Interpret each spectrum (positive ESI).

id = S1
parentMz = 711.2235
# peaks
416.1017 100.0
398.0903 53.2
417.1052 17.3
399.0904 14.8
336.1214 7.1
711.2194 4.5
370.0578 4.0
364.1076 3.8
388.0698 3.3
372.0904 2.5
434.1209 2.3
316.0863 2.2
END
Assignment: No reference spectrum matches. Formula candidates: C31H39N2O17+ 0.10. RT 5.7 min.

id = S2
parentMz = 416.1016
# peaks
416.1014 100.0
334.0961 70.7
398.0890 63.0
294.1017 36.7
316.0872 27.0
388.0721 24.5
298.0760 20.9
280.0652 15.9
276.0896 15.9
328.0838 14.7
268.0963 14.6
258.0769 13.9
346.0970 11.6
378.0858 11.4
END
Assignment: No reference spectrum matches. No confident formula. RT 5.7 min.

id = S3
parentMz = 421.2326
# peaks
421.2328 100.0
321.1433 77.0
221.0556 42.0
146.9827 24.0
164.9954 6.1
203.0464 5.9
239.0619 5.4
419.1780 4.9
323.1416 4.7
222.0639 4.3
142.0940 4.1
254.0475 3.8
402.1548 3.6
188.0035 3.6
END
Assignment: Tentatively Tri(butoxyethyl)phosphate, CCCCOCCOP(=O)(OCCOCCCC)OCCOCCCC (C18H39O7P, [M+Na]+). Class: Organic phosphoric acids and derivatives. RT 6.8 min.
Fragment ions: 146.9827 = C2H5NaO4P+ | 221.0556 = C6H15NaO5P+ | 321.1433 = C12H27NaO6P+ (C6H12O lost) | 421.2328 = C18H39NaO7P+ precursor
Possible structures for C18H39O7P [M+Na]+ (probability): Tri(butoxyethyl)phosphate, CCCCOCCOP(=O)(OCCOCCCC)OCCOCCCC, p=77% | none of these, p=23%

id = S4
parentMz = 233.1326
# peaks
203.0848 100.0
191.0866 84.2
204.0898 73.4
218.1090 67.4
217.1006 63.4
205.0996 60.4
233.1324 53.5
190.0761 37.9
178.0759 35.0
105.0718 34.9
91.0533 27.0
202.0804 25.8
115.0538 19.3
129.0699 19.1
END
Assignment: Ion formula probably C18H17+. The call may need more than this one scan. RT 4.6 min.

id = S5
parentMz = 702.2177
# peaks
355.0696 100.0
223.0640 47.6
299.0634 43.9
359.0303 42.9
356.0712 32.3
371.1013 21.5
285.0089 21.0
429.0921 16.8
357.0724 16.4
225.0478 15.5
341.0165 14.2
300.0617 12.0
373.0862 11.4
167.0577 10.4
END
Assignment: Likely siloxane background ion. RT 9.6 min.

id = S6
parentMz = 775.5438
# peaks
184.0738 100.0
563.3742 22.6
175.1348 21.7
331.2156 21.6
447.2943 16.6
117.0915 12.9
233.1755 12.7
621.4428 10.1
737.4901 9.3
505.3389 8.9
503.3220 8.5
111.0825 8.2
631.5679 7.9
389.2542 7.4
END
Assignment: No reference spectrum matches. No confident formula. Low-mass fragments fit 117.0915 C6H13O2+. RT 9.6 min.

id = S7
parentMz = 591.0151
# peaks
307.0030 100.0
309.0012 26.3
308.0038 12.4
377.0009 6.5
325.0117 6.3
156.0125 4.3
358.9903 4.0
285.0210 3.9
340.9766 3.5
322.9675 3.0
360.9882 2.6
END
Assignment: Ion formula C20H18Cl2N8NaO4S2+; adduct and structure open. RT 3.0 min.

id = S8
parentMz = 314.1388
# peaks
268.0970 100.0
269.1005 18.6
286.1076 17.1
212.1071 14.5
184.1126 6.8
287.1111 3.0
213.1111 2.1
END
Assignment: Tentatively Coumarin 314, CCOC(=O)c1cc2cc3c4c(c2oc1=O)CCCN4CCC3 (C18H19NO4, [M+H]+). Class: Coumarins and derivatives. RT 5.5 min.
Fragment ions: 184.1126 = C13H14N+ (C5H6O4 lost) | 212.1071 = C14H14NO+ (C4H6O3 lost) | 268.0970 = C16H14NO3+ (C2H6O lost) | 286.1076 = C16H16NO4+ (C2H4 lost)
Possible structures for C18H19NO4 [M+H]+ (probability): Coumarin 314, CCOC(=O)c1cc2cc3c4c(c2oc1=O)CCCN4CCC3, p=60% | none of these, p=40%

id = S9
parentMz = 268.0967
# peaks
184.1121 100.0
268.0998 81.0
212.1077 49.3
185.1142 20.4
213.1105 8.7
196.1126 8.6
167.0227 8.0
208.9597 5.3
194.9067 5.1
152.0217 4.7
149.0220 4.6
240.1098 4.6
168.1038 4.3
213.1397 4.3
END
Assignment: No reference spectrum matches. Formula candidates: C16H14NO3+ 0.45. RT 5.1 min.

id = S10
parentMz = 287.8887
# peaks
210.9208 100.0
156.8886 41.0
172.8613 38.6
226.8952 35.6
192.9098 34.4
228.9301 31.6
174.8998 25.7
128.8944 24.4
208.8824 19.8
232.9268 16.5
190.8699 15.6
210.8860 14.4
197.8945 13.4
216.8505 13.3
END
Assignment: Likely inorganic or metal-containing ion. RT 12.4 min.

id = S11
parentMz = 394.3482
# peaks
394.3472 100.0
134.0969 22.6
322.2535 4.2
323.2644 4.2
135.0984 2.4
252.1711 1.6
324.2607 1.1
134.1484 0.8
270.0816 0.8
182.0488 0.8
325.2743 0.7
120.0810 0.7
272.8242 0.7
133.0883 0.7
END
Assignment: Tentatively DODPA, CC(C)(C)CC(C)(C)c1ccc(Nc2ccc(C(C)(C)CC(C)(C)C)cc2)cc1 (C28H43N, [M+H]+). A better scan would help confirm this. RT 9.9 min.
Fragment ions: 134.0969 = C9H12N+ | 322.2535 = C23H32N+ (C5H12 lost) | 394.3472 = C28H44N+ precursor
Possible structures for C28H43N [M+H]+ (probability): DODPA, CC(C)(C)CC(C)(C)c1ccc(Nc2ccc(C(C)(C)CC(C)(C)C)cc2)cc1, p=64% | CCC(C)CC(C)(C)c1ccc(Nc2ccc(C(C)(C)CC(C)(C)C)cc2)cc1, p=4% | none of these, p=32%

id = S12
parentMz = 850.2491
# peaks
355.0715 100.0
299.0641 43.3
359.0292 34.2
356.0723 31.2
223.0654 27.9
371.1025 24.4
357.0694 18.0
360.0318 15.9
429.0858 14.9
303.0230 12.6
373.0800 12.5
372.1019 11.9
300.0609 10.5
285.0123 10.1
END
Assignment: Likely siloxane background ion. RT 10.4 min.

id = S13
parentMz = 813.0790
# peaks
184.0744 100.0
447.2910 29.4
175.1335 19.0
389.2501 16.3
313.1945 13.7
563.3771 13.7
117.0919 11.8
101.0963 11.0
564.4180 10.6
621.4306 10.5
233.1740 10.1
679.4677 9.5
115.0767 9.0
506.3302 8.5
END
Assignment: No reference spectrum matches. No confident formula. Low-mass fragments fit 101.0963 C6H13O+. RT 9.8 min.

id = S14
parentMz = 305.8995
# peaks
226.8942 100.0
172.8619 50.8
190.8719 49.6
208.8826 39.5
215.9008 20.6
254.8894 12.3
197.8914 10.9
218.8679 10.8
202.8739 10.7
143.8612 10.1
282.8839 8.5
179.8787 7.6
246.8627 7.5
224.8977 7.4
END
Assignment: Likely inorganic or metal-containing ion. RT 12.3 min.

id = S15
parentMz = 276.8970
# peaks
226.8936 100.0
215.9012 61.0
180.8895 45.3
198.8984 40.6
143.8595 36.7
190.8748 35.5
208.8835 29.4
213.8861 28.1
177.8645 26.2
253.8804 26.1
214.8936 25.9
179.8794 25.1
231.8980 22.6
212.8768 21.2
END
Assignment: Likely inorganic or metal-containing ion. RT 12.4 min.

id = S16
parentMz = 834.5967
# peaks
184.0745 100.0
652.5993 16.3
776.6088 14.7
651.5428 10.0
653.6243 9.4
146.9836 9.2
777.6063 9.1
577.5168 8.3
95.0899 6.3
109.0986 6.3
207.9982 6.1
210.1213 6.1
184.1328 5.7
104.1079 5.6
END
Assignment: Ion formula probably C48H85NO8P+. RT 8.9 min.

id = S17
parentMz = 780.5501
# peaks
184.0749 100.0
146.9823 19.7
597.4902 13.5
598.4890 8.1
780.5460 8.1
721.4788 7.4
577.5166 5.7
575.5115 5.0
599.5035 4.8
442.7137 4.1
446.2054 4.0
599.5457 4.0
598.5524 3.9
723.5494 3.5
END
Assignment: Ion formula probably C42H80NNaO8P+. Class: Glycerophospholipids. RT 8.1 min.
Fragment ions: 146.9823 = C2H5NaO4P+ | 184.0749 = C12H10NO+ | 597.4902 = C39H65O4+ (C3H15NNaO4P lost) | 721.4788 = C39H71NaO8P+ (C3H9N lost) | 780.5460 = C42H80NNaO8P+ precursor

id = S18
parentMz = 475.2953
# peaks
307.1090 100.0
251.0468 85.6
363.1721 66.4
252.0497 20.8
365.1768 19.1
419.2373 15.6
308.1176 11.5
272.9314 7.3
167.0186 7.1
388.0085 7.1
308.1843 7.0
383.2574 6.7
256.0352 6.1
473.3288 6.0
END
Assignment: Tentatively bis(2,4-ditert-butylphenyl) hydrogen phosphate, CC(C)(C)c1ccc(OP(=O)(O)Oc2ccc(C(C)(C)C)cc2C(C)(C)C)c(C(C)(C)C)c1 (C28H43O4P, [M+H]+). Class: Organic phosphoric acids and derivatives. A better scan would help confirm this. RT 8.2 min.
Fragment ions: 251.0468 = C12H12O4P+ | 307.1090 = C16H20O4P+ (C12H24 lost) | 308.1176 = C16H21O4P+• | 363.1721 = C20H28O4P+ (C8H16 lost)
Possible structures for C28H43O4P [M+H]+ (probability): bis(2,4-ditert-butylphenyl) hydrogen phosphate, CC(C)(C)c1ccc(OP(=O)(O)Oc2ccc(C(C)(C)C)cc2C(C)(C)C)c(C(C)(C)C)c1, p=53% | none of these, p=47%

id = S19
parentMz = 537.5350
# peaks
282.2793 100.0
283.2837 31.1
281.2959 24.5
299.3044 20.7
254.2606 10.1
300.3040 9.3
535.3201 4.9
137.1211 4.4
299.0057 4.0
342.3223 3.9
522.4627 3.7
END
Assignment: [M+H]+ of C34H68N2O2; a weak lead is N-[2-(hexadecanoylamino)ethyl]hexadecanamide, CCCCCCCCCCCCCCCC(=O)NCCNC(=O)CCCCCCCCCCCCCCC or something close to it. Class: Fatty Acyls. RT 11.2 min.
Fragment ions: 281.2959 = C18H37N2+ | 282.2793 = C18H36NO+ | 299.3044 = C18H39N2O+
Possible structures for C34H68N2O2 [M+H]+ (probability): N-[2-(hexadecanoylamino)ethyl]hexadecanamide, CCCCCCCCCCCCCCCC(=O)NCCNC(=O)CCCCCCCCCCCCCCC, p=67% | none of these, p=33%

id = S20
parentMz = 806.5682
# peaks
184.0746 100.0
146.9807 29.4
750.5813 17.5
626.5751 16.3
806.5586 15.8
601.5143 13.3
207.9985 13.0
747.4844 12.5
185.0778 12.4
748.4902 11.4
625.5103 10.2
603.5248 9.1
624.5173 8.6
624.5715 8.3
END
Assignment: Ion formula C46H81NO8P+; adduct and structure open. RT 8.6 min.

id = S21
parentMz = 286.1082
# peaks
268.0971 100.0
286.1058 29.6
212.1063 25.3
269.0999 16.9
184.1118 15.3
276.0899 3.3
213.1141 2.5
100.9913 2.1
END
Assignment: Likely Coumarin 343, O=C(O)c1cc2cc3c4c(c2oc1=O)CCCN4CCC3 (C16H15NO4, [M+H]+). Class: Coumarins and derivatives. RT 5.7 min.
Fragment ions: 184.1118 = C13H14N+ (C3H2O4 lost) | 212.1063 = C14H14NO+ (C2H2O3 lost) | 268.0971 = C16H14NO3+ (H2O lost) | 286.1058 = C16H16NO4+ precursor
Possible structures for C16H15NO4 [M+H]+ (probability): Coumarin 343, O=C(O)c1cc2cc3c4c(c2oc1=O)CCCN4CCC3, p=82% | none of these, p=18%

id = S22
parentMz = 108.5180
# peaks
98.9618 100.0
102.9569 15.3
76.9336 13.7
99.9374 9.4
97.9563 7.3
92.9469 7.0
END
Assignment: Likely inorganic or metal-containing ion. RT 12.2 min.

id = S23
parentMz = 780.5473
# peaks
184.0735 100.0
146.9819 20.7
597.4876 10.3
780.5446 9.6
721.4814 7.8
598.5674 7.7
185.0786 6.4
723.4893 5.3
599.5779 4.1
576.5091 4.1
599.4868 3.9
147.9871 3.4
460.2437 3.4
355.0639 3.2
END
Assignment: Ion formula probably C42H80NNaO8P+. Class: Glycerophospholipids. RT 8.0 min.
Fragment ions: 146.9819 = C2H5NaO4P+ | 599.5779 = C41H75O2+ (CH5NNaO6P lost) | 721.4814 = C39H71NaO8P+ (C3H9N lost) | 780.5446 = C42H80NNaO8P+ precursor

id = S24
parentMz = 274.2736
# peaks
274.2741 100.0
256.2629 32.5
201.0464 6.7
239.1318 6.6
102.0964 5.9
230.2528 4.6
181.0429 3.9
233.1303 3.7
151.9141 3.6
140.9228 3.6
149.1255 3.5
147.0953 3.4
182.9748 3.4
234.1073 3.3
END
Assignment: Ion formula probably C16H36NO2+. RT 5.3 min.

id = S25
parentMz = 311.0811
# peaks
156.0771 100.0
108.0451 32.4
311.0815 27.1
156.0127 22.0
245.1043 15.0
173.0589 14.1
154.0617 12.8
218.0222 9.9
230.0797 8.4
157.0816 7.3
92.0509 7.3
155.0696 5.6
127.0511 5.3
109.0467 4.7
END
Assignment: Likely Sulfadimethoxine, COc1cc(NS(=O)(=O)c2ccc(N)cc2)nc(OC)n1 (C12H14N4O4S, [M+H]+). Class: Benzene and substituted derivatives. RT 3.8 min.
Fragment ions: 108.0451 = C6H6NO+ | 127.0511 = C5H7N2O2+ (C7H8N2O2S lost) | 154.0617 = C6H8N3O2+ from *Nc1cc(OC)nc(OC)n1 | 155.0696 = C8H11O3+ (C4H4N4OS lost) | 156.0771 = C6H10N3O2+ from *Nc1cc(OC)nc(OC)n1 | 218.0222 = C6H8N3O4S+ from *S(=O)(=O)Nc1cc(OC)nc(OC)n1 | 245.1043 = C12H13N4O2+ (H2O2S lost) | 311.0815 = C12H15N4O4S+ precursor
Possible structures for C12H14N4O4S [M+H]+ (probability): Sulfadimethoxine, COc1cc(NS(=O)(=O)c2ccc(N)cc2)nc(OC)n1, p=78% | sulphamoprine, COc1cc(OC)nc(NS(=O)(=O)c2ccc(N)cc2)n1, p=9% | Sulfadoxine, COc1ncnc(NS(=O)(=O)c2ccc(N)cc2)c1OC, p=5% | none of these, p=8%

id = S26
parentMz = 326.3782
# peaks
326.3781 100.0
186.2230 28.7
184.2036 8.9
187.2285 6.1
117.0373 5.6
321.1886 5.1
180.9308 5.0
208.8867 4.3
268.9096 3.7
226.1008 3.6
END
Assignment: Ion formula probably C22H48N+. RT 7.8 min.

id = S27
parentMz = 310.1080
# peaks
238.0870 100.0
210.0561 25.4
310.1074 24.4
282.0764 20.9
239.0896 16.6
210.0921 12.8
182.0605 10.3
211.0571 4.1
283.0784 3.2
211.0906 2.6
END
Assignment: Ion formula probably C18H16NO4+. RT 2.8 min.
Fragment ions: 182.0605 = C12H8NO+ (C6H8O3 lost) | 210.0921 = C14H12NO+ (C4H4O3 lost) | 238.0870 = C15H12NO2+ (C3H4O2 lost) | 282.0764 = C16H12NO4+ (C2H4 lost) | 310.1074 = C18H16NO4+ precursor

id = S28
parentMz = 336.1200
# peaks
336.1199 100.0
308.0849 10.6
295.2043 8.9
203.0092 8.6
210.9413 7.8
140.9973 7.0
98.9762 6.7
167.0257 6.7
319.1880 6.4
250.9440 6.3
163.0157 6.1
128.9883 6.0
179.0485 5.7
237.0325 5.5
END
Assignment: Ion formula C18H19NNaO4+; adduct and structure open. This ion alone may not settle the call. RT 6.1 min.

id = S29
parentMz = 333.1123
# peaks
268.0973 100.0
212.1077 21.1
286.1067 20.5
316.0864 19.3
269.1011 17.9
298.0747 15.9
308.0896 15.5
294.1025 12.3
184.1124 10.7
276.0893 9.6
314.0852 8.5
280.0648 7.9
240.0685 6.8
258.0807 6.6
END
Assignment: Likely metal adduct ion. RT 5.6 min.

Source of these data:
Study organism: Homo sapiens
Instrument: maXis
